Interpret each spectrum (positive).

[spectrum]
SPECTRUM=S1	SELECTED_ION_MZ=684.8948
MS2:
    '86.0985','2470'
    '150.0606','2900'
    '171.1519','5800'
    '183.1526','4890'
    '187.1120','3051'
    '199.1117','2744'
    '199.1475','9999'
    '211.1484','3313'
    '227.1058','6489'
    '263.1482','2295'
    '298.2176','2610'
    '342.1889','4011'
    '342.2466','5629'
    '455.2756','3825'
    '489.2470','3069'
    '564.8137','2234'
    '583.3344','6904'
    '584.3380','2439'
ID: No annotation. Elutes at 5.0 min.

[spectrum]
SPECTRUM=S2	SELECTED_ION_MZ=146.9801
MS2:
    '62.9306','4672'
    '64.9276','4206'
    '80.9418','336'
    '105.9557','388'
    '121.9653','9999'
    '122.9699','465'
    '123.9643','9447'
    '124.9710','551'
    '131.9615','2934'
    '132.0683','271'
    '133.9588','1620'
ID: Reads as inorganic or metal-containing ion. Confidence 0.80. Elutes at 13.1 min.

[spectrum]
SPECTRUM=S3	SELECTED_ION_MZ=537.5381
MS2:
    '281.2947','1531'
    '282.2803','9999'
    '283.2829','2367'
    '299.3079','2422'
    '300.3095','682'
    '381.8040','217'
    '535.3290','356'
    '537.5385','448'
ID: [M+H]+ of C34H68N2O2; a weak lead is N-[2-(hexadecanoylamino)ethyl]hexadecanamide, CCCCCCCCCCCCCCCC(=O)NCCNC(=O)CCCCCCCCCCCCCCC or something close to it. This scan alone may not settle the call. Confidence 0.55. Elutes at 11.9 min.
Fragment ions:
537.5385 C34H69N2O2+ (precursor)
282.2803 C18H36NO+
281.2947 C18H37N2+
Possible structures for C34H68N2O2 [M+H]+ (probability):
N-[2-(hexadecanoylamino)ethyl]hexadecanamide, CCCCCCCCCCCCCCCC(=O)NCCNC(=O)CCCCCCCCCCCCCCC, p=55%
other, p=45%

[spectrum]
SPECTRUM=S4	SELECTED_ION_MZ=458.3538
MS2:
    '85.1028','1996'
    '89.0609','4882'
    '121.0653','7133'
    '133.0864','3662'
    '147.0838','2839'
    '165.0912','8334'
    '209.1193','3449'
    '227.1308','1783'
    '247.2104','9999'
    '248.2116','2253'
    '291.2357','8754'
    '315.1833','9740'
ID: Low-mass fragments fit 133.0864 C6H13O3+, 121.0653 C8H9O+. Possible markers: 133.0864 (polyethylene glycol unit). Elutes at 7.6 min.

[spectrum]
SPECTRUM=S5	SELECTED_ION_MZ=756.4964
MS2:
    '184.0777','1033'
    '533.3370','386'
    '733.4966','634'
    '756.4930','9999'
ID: Ion formula probably C44H71NO7P+. Elutes at 10.3 min.

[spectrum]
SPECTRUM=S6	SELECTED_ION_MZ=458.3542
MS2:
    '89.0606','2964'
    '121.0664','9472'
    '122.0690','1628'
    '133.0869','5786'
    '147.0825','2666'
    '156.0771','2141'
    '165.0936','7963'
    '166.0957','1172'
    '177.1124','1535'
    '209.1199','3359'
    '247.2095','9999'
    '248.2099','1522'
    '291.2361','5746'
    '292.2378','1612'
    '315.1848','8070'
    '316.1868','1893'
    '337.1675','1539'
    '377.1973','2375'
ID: Low-mass fragments fit 89.0606 C4H9O2+. Possible markers: 89.0606 (polyethylene glycol unit). Elutes at 7.7 min.

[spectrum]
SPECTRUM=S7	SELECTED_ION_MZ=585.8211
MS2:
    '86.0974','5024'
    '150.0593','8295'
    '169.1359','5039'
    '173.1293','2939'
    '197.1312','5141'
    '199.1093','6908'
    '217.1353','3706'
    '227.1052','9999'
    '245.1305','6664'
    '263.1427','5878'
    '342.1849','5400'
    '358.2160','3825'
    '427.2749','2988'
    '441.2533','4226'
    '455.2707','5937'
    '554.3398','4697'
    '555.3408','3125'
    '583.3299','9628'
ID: No annotation. Elutes at 4.7 min.

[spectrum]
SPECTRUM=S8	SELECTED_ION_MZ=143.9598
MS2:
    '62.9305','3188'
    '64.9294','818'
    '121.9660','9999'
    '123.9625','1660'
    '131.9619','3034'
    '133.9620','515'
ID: Reads as inorganic or metal-containing ion. Confidence 0.80. Elutes at 12.7 min.

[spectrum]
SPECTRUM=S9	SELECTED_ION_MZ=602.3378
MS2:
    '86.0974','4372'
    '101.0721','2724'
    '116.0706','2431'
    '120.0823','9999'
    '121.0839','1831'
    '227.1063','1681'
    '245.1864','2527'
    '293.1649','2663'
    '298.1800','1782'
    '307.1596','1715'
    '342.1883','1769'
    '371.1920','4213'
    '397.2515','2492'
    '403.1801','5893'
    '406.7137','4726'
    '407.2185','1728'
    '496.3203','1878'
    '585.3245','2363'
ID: Low-mass fragments fit 116.0706 C5H10NO2+. Elutes at 4.7 min.

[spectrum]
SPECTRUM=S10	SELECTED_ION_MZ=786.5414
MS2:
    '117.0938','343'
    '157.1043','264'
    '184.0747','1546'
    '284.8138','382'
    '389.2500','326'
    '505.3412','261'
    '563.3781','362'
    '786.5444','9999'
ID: Ion formula probably C46H77NO7P+. This scan alone may not settle the call. Confidence 0.72. Elutes at 10.1 min.
Fragment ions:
786.5444 C46H77NO7P+ (precursor)
505.3412 C30H50O4P+
184.0747 C12H10NO+

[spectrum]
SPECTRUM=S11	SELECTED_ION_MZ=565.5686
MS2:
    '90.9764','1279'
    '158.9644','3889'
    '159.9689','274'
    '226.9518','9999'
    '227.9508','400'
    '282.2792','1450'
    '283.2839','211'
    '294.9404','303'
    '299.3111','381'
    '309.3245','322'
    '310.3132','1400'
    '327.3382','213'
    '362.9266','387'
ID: Ion formula probably C36H73N2O2+. Some main peaks are unassigned, so the spectrum may be mixed. Elutes at 13.1 min.

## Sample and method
Source given for the study: food fermentation metagenome
Acquired on: maXis
Preparation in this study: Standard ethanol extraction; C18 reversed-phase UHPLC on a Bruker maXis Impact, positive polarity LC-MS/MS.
This injection: food category: Cheese_sheep_hard; extract: ethanol; method: C18 RP-UHPLC, positive, maXis Impact; material: pecorino cheese
Data set: GFOP - Food - Plate7 cheese
Tags: Global FoodOmics Food cheese untargeted
MassIVE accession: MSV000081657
